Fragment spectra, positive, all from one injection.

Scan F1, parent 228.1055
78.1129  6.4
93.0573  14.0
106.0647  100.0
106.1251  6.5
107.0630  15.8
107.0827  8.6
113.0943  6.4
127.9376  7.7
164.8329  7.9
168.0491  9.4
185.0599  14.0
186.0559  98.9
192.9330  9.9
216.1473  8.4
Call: Tentative composition C11H18NO2S+. This spectrum alone may not be enough to confirm it. Some main peaks are unassigned, so the spectrum may be mixed. tR 12.7 min.

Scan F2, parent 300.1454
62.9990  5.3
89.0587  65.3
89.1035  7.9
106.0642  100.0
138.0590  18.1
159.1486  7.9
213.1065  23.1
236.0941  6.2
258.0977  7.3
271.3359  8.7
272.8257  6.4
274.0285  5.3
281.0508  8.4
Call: Low-mass fragments fit 106.0642 C7H8N+, 89.0587 C4H9O2+. Tentative formulas, best first: C14H22NO6+, score 0.39. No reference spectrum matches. tR 12.8 min.

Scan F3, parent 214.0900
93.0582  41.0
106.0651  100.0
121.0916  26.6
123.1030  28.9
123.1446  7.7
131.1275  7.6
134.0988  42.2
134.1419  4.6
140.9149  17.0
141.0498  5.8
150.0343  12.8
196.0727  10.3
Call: C10H16NO2S+; most likely C10H15NO2S as [M+H]+. No structure assigned. tR 12.8 min.

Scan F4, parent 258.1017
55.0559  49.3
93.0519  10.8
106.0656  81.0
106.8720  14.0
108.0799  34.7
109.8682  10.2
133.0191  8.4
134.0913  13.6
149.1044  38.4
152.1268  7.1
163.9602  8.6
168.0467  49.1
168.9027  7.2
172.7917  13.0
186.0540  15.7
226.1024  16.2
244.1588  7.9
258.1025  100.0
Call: Low-mass fragments fit 106.0656 C7H8N+. No formula scored well. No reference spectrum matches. tR 12.8 min.

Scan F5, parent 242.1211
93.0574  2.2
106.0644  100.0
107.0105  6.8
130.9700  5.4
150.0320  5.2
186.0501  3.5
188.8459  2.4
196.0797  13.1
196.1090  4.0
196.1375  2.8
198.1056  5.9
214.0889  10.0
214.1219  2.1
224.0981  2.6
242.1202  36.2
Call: Tentative composition C12H20NO2S+. This scan alone may not settle the call. tR 12.8 min.
Assigned peaks: 106.0644: C7H8N+; 214.0889: C10H16NO2S+; 242.1202: C12H20NO2S+ precursor

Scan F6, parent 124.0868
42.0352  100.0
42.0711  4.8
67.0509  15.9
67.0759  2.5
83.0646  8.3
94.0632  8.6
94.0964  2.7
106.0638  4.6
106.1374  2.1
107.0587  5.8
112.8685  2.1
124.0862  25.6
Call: Tentative composition C6H10N3+. tR 12.9 min.

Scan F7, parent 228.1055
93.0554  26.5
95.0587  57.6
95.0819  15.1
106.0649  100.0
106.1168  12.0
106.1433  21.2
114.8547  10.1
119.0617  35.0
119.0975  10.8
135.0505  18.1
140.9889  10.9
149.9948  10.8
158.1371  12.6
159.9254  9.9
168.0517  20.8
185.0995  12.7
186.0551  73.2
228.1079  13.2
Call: Tentative composition C11H18NO2S+. Some main peaks are unassigned, so the spectrum may be mixed. tR 12.9 min.

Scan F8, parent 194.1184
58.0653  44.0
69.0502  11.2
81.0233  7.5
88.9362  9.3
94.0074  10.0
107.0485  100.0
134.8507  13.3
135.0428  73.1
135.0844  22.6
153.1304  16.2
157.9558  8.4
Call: The ion is C11H16NO2+. This scan alone may not settle the call. tR 12.9 min.
Assigned peaks: 58.0653: C3H8N+; 107.0485: C7H7O+; 135.0428: C8H7O2+

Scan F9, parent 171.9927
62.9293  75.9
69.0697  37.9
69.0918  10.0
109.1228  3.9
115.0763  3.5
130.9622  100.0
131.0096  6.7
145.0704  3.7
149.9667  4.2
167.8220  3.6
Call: Likely inorganic or metal-containing ion. This scan alone may not settle the call. tR 12.9 min.

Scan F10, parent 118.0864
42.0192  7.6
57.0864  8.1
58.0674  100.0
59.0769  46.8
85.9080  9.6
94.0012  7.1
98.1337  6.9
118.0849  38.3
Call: The ion is C5H12NO2+. Some main peaks are unassigned, so the spectrum may be mixed. tR 13.0 min.

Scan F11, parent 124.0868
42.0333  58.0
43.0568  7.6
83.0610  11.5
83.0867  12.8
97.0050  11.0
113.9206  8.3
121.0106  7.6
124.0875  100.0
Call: [M+H]+ of C6H9N3; best candidate, uncertain: 3,3'-Iminobispropanenitrile, N#CCCNCCC#N. Class: Organonitrogen compounds. tR 13.0 min.
Possible structures for C6H9N3 [M+H]+ (probability): 3,3'-Iminobispropanenitrile, N#CCCNCCC#N: 62%; 2,5-dimethylpyrimidin-4-amine, Cc1ncc(C)c(N)n1: 16%; other: 22%
Assigned peaks: 42.0333: C2H4N+; 83.0610: C4H7N2+; 124.0875: C6H10N3+ precursor

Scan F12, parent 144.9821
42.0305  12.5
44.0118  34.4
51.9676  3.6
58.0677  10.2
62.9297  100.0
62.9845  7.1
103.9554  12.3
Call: Likely inorganic or metal-containing ion. This scan alone may not settle the call. tR 13.0 min.

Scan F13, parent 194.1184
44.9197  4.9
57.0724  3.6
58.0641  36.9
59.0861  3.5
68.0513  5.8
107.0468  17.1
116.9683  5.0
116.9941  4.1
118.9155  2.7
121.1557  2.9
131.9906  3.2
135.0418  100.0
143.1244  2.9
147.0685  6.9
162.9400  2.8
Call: The ion is C11H16NO2+. This scan alone may not settle the call. Some main peaks are unassigned, so the spectrum may be mixed. tR 13.0 min.

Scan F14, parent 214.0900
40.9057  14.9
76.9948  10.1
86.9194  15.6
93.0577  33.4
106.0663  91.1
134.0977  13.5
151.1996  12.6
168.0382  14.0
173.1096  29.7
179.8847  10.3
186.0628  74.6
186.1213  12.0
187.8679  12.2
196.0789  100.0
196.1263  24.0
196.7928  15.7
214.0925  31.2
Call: C10H16NO2S+; most likely C10H15NO2S as [M+H]+. No structure assigned. tR 13.1 min.

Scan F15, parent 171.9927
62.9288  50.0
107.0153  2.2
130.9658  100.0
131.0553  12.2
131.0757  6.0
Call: Likely inorganic or metal-containing ion. tR 13.1 min.

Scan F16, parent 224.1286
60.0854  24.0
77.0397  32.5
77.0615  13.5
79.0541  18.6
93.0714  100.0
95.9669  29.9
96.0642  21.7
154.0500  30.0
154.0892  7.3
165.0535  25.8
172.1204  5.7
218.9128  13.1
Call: Tentative composition C12H18NO3+. Some main peaks are unassigned, so the spectrum may be mixed. tR 13.1 min.

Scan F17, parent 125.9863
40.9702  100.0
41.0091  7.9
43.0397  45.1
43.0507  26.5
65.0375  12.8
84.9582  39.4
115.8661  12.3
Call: Likely inorganic or metal-containing ion. tR 13.1 min.

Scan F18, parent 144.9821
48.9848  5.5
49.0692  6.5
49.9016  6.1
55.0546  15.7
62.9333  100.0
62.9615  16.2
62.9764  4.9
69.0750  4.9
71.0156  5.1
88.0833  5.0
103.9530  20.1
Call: Likely inorganic or metal-containing ion. tR 13.2 min.

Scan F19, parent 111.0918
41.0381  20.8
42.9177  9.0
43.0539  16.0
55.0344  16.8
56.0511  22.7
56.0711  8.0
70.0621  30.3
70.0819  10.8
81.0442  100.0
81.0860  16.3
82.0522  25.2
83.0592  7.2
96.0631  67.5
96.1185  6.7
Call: The ion is C6H11N2+. Some main peaks are unassigned, so the spectrum may be mixed. tR 13.2 min.

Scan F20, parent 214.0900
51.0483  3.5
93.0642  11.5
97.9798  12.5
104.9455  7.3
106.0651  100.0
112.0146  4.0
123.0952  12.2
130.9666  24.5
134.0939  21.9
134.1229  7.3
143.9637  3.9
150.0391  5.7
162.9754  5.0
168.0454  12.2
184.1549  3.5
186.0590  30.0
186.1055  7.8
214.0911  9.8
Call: Tentative composition C10H16NO2S+. tR 13.2 min.

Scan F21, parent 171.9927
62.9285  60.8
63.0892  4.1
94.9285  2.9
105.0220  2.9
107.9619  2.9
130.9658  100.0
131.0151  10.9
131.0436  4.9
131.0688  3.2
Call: Likely inorganic or metal-containing ion. tR 13.2 min.

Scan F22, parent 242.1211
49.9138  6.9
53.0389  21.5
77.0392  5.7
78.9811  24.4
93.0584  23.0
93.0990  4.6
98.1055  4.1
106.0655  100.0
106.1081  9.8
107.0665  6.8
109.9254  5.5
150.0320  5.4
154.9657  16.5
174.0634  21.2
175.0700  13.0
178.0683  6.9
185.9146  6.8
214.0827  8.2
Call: Low-mass fragments fit 106.0655 C7H8N+, 53.0389 C4H5+. No formula scored well. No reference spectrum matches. tR 13.2 min.

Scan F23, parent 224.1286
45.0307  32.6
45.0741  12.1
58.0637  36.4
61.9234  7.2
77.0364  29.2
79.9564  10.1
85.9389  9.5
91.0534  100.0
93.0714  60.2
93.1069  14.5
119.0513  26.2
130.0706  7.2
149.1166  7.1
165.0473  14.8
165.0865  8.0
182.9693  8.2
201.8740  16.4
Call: The ion is C12H18NO3+. Some main peaks are unassigned, so the spectrum may be mixed. tR 13.3 min.

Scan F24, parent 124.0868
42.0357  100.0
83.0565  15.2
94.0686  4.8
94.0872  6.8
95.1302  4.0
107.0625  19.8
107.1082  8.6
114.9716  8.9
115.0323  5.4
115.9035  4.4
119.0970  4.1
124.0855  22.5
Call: The ion is C6H10N3+. This scan alone may not settle the call. Some main peaks are unassigned, so the spectrum may be mixed. tR 13.3 min.

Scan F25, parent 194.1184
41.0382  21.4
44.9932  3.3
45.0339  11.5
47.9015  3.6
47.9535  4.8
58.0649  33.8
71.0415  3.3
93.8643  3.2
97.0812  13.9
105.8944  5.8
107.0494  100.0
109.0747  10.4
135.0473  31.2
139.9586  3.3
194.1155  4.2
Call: C11H16NO2+; most likely C11H15NO2 as [M+H]+. No structure assigned. tR 13.3 min.
Assigned peaks: 41.0382: C3H5+; 45.0339: C2H5O+; 58.0649: C3H8N+; 107.0494: C7H7O+; 194.1155: C11H16NO2+ precursor

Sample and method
Organism: Mus musculus
Method: Q-TOF positive mode, MS/MS, CSH column
Project: Metabolomics Workbench ST000321 - GNPS - Effects of LGG on current drinkers gut metabolism
